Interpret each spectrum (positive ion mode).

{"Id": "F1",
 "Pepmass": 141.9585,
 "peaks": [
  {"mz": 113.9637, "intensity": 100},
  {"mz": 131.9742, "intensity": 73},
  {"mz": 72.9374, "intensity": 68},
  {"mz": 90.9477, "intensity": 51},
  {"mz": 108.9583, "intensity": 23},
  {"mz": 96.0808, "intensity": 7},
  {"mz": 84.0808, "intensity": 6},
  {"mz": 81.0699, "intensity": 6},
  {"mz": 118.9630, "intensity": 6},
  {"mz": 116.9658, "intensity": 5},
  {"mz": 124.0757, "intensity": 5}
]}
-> Likely inorganic or metal-containing ion. Eluted at 42 s.

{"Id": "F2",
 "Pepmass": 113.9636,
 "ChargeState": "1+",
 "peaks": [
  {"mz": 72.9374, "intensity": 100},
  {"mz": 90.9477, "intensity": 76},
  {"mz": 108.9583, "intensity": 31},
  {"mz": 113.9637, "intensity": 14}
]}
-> Likely iron adduct ion: FeC2H4NO+. Eluted at 32 s.

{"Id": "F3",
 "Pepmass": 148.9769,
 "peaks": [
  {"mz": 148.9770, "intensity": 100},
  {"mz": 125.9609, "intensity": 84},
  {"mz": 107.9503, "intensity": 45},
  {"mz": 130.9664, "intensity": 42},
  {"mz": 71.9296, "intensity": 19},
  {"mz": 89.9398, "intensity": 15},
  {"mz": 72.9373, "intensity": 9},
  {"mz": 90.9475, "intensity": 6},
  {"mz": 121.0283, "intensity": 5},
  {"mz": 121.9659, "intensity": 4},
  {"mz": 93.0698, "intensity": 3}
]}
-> Likely iron adduct ion: FeC2H7NO3+. Eluted at 35 s.

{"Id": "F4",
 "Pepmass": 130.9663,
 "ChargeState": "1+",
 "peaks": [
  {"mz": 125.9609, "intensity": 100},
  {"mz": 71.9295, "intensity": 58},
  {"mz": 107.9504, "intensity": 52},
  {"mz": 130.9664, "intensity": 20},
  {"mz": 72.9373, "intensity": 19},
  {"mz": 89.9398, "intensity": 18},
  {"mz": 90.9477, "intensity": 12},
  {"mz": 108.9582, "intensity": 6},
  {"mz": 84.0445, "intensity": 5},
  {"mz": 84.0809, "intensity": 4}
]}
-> Likely inorganic or metal-containing ion. Eluted at 33 s.

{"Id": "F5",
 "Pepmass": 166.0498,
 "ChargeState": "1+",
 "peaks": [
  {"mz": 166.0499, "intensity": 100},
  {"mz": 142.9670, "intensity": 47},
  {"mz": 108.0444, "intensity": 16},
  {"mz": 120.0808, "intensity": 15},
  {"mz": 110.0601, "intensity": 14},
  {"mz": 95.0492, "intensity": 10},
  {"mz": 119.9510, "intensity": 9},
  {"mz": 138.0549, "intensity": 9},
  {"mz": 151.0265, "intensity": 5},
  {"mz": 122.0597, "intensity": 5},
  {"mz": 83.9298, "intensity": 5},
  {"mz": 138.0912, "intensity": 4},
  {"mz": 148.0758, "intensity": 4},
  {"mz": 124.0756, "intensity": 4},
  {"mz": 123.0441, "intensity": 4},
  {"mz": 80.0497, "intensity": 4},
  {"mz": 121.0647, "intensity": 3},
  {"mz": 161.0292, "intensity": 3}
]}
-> Likely formula C8H7NO3 ([M+H]+, ion C8H8NO3+). Eluted at 37 s.

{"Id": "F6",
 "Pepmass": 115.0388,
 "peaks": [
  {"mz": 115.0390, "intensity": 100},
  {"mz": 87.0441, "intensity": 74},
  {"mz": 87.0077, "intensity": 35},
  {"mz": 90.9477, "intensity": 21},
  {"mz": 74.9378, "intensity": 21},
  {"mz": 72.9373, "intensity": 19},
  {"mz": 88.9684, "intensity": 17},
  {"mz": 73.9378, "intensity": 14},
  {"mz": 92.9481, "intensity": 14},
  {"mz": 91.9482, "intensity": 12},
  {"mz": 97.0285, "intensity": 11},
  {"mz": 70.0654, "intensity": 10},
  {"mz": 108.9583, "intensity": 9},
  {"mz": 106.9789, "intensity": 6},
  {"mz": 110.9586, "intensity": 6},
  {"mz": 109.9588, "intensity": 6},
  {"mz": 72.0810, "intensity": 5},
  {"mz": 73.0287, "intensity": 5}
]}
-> Mass differences fit H2O to 97.0285, CO to 87.0441, C2H4 to 87.0077. Small ions: 97.0285 C5H5O2+, 87.0441 C4H7O2+, 87.0077 C3H3O3+, 73.0287 C3H5O2+. Eluted at 37 s.

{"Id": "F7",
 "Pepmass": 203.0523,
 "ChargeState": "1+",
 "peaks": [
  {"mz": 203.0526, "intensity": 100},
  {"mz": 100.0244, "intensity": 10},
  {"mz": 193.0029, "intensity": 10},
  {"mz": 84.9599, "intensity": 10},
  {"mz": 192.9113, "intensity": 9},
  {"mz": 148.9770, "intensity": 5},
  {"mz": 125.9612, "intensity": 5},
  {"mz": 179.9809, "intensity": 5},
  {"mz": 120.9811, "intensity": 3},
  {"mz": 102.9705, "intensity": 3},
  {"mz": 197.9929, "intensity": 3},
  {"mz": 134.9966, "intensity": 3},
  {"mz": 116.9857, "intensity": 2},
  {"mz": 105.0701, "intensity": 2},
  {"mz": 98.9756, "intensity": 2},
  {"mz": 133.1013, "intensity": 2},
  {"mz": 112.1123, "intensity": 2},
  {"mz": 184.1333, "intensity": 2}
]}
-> Ion formula probably C6H12NaO6+. This ion alone may not settle the call. Eluted at 37 s.

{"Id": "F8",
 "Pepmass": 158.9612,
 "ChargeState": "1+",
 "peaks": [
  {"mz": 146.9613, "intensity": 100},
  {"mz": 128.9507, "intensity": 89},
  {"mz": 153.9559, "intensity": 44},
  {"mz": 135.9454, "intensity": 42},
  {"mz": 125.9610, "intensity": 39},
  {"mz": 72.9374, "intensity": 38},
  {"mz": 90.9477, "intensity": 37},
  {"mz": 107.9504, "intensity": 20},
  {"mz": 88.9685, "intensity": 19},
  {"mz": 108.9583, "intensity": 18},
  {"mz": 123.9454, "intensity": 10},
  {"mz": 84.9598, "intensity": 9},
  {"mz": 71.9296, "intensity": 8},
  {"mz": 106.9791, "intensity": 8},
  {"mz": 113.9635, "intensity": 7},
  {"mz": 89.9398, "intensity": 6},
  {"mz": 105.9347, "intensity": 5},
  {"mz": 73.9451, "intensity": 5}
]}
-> Likely inorganic or metal-containing ion. Eluted at 42 s.

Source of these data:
Organism or sample type: Solanum lycopersicum
Mass spectrometer: Q Exactive
Preparation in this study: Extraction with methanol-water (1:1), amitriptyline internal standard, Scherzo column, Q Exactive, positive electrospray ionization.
Run details: extract: methanol-water (1:1); method: Scherzo column, positive ESI, Q Exactive; material: Roots
Title: Tomato Endophyte Positive Mode
MassIVE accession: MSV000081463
